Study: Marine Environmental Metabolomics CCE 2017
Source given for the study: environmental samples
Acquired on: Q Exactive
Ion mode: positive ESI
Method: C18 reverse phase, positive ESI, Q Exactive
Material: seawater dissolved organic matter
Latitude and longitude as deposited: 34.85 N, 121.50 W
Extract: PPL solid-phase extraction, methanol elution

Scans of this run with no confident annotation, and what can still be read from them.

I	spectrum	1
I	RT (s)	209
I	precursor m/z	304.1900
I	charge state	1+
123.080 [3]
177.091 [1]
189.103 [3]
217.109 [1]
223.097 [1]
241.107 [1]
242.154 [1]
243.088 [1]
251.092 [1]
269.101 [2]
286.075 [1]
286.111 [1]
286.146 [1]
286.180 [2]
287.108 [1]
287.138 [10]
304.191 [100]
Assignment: Low-mass fragments fit 123.080 C8H11O+.

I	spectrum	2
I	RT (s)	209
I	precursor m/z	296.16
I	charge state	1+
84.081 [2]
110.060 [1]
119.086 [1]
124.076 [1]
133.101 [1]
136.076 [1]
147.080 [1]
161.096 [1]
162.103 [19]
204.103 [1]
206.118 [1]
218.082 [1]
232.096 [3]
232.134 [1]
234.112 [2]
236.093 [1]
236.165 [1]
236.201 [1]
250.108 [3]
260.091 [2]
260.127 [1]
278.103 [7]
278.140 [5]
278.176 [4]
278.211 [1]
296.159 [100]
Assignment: Low-mass fragments fit 162.103 C9H12N3+, 84.081 C5H10N+.

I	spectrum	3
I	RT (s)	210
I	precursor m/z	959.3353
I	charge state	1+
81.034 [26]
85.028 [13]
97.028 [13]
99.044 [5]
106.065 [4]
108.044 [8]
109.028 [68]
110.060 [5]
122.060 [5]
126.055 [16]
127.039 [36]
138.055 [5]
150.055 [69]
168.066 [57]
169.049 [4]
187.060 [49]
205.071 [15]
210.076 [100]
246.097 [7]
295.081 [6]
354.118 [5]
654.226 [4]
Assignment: Low-mass fragments fit 168.066 C8H10NO3+, 138.055 C7H8NO2+, 127.039 C6H7O3+, 126.055 C6H8NO2+, 122.060 C7H8NO+, 109.028 C6H5O2+, 108.044 C6H6NO+, 99.044 C5H7O2+, 97.028 C5H5O2+, 85.028 C4H5O2+, 81.034 C5H5O+.

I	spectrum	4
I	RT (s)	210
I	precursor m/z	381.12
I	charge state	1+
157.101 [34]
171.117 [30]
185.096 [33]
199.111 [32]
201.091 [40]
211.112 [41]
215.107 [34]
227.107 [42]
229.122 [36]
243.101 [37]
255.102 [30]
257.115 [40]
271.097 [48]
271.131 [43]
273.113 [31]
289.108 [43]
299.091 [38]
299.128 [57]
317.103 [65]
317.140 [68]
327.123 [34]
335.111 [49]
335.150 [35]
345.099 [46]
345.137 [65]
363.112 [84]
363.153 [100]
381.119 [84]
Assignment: Unassigned.

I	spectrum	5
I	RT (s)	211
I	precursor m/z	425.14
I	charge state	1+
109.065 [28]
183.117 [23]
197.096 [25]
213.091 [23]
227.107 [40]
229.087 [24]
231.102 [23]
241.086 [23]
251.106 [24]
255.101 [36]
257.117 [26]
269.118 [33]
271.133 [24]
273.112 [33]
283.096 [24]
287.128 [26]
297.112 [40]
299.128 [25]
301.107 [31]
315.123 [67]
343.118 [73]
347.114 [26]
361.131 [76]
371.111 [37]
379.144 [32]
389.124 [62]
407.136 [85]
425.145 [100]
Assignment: Probably not a sample metabolite as such: calcium adduct ion, CaC15H31NO8S+.

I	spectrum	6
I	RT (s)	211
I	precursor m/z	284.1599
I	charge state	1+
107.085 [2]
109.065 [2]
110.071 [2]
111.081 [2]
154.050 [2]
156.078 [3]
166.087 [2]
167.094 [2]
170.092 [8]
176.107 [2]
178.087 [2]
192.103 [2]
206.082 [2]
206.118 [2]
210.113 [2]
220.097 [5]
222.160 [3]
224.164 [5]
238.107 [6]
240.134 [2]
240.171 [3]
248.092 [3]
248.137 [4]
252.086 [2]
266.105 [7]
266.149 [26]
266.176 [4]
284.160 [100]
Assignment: Low-mass fragments fit 170.092 C7H12N3O2+, 166.087 C9H12NO2+, 154.050 C7H8NO3+, 111.081 C7H11O+, 110.071 C5H8N3+, 109.065 C7H9O+, 107.085 C8H11+.

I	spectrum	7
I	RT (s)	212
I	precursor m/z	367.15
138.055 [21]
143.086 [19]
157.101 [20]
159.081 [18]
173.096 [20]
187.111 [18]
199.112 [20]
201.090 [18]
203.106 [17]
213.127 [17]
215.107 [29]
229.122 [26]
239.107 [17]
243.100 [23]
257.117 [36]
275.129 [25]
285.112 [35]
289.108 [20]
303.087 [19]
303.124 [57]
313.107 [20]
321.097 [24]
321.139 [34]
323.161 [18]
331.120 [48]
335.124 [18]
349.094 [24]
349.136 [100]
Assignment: Low-mass fragments fit 143.086 C11H11+, 138.055 C7H8NO2+.

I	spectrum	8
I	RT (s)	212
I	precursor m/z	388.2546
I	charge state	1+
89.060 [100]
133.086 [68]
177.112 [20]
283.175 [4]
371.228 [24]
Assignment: Low-mass fragments fit 89.060 C4H9O2+.

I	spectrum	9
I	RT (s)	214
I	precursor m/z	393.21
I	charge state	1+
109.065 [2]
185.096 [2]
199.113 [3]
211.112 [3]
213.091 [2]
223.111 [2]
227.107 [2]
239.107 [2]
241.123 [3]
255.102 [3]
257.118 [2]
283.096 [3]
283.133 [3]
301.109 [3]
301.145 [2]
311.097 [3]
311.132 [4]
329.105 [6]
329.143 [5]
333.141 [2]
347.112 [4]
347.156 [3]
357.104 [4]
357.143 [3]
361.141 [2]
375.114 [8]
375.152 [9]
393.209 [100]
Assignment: Low-mass fragments fit 109.065 C7H9O+.

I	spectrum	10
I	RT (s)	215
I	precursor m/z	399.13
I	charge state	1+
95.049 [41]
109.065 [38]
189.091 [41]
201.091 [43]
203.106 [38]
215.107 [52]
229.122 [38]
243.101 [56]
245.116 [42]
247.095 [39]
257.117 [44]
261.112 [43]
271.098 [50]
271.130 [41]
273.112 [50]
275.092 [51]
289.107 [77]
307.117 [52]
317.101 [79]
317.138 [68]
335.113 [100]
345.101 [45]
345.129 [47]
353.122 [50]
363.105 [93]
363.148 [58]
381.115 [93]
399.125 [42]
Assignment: Probably not a sample metabolite as such: calcium adduct ion, CaC15H28O8Na+.

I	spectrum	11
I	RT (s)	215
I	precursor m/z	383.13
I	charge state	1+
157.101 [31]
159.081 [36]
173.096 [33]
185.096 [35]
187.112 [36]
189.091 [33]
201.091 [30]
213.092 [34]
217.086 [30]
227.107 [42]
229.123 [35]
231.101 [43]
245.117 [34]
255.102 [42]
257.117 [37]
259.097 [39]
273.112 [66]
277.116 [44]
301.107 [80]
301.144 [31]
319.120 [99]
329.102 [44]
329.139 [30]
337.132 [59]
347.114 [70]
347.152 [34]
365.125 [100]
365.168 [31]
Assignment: Probably not a sample metabolite as such: calcium adduct ion, CaC18H28O4Cl+.

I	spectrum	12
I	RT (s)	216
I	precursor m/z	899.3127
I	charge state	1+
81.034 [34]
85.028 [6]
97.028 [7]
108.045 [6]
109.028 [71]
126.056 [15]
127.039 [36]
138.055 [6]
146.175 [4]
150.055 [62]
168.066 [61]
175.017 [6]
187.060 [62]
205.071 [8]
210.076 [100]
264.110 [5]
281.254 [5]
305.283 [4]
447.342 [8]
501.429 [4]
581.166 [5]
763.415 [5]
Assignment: Low-mass fragments fit 168.066 C8H10NO3+, 138.055 C7H8NO2+, 127.039 C6H7O3+, 109.028 C6H5O2+, 108.045 C6H6NO+, 97.028 C5H5O2+, 85.028 C4H5O2+, 81.034 C5H5O+.

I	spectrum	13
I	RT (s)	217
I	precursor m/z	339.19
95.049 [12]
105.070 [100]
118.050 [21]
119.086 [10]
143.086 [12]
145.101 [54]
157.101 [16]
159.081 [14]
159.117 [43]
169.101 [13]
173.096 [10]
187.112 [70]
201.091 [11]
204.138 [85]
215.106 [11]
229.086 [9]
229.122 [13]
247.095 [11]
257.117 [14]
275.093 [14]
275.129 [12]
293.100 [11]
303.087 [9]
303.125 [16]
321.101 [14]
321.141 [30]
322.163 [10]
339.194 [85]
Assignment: Low-mass fragments fit 169.101 C13H13+, 143.086 C11H11+, 119.086 C9H11+, 118.050 C4H8NO3+, 105.070 C8H9+, 95.049 C6H7O+.

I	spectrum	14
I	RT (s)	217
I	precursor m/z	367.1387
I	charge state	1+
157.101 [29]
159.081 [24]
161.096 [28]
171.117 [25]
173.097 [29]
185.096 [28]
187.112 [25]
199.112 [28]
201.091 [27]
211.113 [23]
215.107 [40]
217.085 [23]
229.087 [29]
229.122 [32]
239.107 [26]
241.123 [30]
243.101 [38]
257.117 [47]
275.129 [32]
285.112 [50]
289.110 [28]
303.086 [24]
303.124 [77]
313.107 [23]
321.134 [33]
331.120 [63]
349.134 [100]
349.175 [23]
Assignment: Unknown.

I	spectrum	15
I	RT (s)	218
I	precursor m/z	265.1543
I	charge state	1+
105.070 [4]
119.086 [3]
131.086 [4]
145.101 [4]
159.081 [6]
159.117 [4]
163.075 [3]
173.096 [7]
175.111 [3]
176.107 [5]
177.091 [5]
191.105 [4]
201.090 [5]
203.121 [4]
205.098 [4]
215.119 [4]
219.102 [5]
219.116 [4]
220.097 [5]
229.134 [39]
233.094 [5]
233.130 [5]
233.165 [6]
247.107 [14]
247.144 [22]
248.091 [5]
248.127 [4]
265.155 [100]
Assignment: Low-mass fragments fit 131.086 C10H11+, 119.086 C9H11+, 105.070 C8H9+.

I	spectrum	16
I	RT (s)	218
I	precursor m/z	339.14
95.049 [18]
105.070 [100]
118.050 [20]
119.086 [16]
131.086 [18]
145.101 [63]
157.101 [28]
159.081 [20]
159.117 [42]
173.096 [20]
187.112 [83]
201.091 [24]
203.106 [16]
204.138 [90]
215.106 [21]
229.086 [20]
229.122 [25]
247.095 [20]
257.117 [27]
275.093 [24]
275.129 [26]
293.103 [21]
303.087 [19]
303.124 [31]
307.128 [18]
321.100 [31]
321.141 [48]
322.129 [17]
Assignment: Low-mass fragments fit 131.086 C10H11+, 119.086 C9H11+, 118.050 C4H8NO3+, 105.070 C8H9+, 95.049 C6H7O+.

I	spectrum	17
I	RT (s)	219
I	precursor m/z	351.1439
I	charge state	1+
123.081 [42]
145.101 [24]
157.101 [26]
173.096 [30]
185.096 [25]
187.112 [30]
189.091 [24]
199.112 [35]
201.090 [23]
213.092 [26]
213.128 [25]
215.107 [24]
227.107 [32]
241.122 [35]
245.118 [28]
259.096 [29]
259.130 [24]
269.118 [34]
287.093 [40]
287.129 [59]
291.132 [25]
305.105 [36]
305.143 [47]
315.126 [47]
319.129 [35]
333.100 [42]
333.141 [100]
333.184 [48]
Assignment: Low-mass fragments fit 123.081 C8H11O+.

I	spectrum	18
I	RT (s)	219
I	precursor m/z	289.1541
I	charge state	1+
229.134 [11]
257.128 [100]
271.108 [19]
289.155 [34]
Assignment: No confident match or formula.

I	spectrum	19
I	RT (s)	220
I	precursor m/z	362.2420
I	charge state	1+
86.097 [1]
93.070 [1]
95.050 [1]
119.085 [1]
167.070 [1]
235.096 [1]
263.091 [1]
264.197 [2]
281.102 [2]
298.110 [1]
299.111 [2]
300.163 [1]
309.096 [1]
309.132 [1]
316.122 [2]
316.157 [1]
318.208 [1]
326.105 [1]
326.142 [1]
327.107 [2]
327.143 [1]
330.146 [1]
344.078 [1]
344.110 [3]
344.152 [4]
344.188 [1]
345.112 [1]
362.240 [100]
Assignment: Low-mass fragments fit 119.085 C9H11+, 95.050 C6H7O+, 93.070 C7H9+, 86.097 C5H12N+.
